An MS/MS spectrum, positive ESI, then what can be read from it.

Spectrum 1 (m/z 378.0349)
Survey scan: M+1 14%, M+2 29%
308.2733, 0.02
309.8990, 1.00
Likely inorganic or metal-containing ion. This scan alone may not settle the call. Confidence 0.78. RT = 9.0 min Collision energy 35.

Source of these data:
Listed for the study as a whole: Jatropha curcas, blank sample
Mass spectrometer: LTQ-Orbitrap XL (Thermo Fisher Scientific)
Sample: dev stage: stage 2; organism: Jatropha curcas; tissue: fruit; isolate: KDRI2022_SE15_JC0002
Study: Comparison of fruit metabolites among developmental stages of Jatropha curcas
